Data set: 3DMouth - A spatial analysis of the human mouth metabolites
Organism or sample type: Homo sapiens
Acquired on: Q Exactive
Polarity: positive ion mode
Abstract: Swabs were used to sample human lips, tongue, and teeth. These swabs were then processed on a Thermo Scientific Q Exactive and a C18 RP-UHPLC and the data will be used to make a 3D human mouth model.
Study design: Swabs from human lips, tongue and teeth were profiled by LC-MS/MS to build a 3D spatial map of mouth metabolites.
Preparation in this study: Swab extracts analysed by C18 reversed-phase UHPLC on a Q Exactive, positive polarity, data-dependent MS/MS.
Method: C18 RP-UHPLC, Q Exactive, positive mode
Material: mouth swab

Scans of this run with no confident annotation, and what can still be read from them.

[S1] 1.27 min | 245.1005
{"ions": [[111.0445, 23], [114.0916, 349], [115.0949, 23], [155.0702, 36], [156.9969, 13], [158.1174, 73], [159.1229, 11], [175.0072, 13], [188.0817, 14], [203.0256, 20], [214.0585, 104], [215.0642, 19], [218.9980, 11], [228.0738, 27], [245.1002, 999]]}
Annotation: Tentative composition C10H14N4NaO2+. A better scan would help confirm this. (p = 0.75)

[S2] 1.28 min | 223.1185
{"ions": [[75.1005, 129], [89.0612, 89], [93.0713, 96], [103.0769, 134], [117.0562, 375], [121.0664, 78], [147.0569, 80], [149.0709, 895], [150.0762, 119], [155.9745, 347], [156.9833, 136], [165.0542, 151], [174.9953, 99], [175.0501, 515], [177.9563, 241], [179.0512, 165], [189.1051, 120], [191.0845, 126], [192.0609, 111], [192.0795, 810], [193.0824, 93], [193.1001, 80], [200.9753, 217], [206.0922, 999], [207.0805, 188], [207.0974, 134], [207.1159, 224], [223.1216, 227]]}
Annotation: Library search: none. No confident formula. Mass differences fit NH3 to 206.0922. Low-mass fragments fit 103.0769 C5H11O2+, 93.0713 C7H9+, 89.0612 C4H9O2+.

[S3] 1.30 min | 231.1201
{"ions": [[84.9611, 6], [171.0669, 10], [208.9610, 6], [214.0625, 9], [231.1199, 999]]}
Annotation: Tentative composition C9H20NaO5+. A better scan would help confirm this.
